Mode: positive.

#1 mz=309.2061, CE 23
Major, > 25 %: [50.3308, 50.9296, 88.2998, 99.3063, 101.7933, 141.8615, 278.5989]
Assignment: Best ion formula, uncertain: C18H29O4+. This ion alone may not settle the call. Much of the strong signal is not assigned to this ion. Elutes at 1.9 min.

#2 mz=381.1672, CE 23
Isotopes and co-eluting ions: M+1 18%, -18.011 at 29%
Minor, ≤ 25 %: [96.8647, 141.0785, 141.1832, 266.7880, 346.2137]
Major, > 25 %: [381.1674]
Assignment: Best ion formula, uncertain: C21H26NaO5+. This ion alone may not settle the call. Elutes at 2.4 min.

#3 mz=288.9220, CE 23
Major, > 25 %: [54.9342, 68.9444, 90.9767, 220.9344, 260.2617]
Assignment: Likely inorganic or metal-containing ion. Elutes at 2.0 min.

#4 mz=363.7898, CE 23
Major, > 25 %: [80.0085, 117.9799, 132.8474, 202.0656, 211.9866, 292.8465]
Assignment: Likely inorganic or metal-containing ion. Elutes at 2.3 min.

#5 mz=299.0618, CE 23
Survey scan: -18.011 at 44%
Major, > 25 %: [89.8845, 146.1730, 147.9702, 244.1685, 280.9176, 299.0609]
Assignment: Likely inorganic or metal-containing ion. Elutes at 1.5 min.

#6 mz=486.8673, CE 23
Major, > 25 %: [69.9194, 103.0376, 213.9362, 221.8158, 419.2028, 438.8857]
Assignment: Likely inorganic or metal-containing ion. Elutes at 2.3 min.

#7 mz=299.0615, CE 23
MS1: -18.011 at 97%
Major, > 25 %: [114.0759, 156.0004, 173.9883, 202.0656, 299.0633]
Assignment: Best ion formula, uncertain: C9H15O11+. Possibly formed in the source. Much of the strong signal is not assigned to this ion. Elutes at 1.9 min.

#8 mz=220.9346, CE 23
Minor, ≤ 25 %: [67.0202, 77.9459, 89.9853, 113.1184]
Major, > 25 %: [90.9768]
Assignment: Likely inorganic or metal-containing ion. The spectrum may be mixed. Elutes at 2.5 min.

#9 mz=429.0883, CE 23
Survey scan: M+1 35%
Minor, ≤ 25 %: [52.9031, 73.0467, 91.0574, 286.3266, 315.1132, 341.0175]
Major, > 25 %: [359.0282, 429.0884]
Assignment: Likely siloxane background ion. Elutes at 1.5 min.

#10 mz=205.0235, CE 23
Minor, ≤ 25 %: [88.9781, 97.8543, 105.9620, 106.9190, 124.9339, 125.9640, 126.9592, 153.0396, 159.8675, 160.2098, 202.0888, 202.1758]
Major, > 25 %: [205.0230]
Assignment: Likely inorganic or metal-containing ion. The spectrum may be mixed. Elutes at 2.0 min.

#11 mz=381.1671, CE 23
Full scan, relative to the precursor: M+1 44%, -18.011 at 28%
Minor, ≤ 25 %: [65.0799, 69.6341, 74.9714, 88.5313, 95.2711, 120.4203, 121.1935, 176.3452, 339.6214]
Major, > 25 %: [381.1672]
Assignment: Best ion formula, uncertain: C21H26NaO5+. This ion alone may not settle the call. Elutes at 2.2 min.

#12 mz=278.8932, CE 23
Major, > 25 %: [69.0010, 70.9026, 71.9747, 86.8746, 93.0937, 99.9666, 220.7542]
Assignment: Likely inorganic or metal-containing ion. The spectrum may be mixed. Elutes at 1.7 min.

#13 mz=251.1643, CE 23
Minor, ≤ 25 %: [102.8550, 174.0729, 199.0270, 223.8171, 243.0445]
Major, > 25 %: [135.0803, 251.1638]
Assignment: Ion formula C15H23O3+; adduct and structure open. A better scan would help confirm this. Elutes at 2.1 min.

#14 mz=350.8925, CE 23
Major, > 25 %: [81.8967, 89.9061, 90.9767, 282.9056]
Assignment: Likely inorganic or metal-containing ion. Elutes at 1.5 min.

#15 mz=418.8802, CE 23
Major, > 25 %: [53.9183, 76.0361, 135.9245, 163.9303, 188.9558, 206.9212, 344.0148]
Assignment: Likely inorganic or metal-containing ion. The spectrum may be mixed. Elutes at 1.8 min.

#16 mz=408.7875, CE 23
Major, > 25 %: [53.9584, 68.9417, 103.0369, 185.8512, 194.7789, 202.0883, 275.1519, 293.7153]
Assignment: Likely inorganic or metal-containing ion. Elutes at 1.5 min.

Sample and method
Source: Homo sapiens
Instrument: Thermo Orbitrap Exploris 240
Sample metadata: strain: HFF-hTERT fibroblasts; treatment: HCMV infection (TB40/E-GFP); time: 48 hours post infection; material: cultured fibroblast cells; sample source: Primary human fibroblast cells (HFF)
Data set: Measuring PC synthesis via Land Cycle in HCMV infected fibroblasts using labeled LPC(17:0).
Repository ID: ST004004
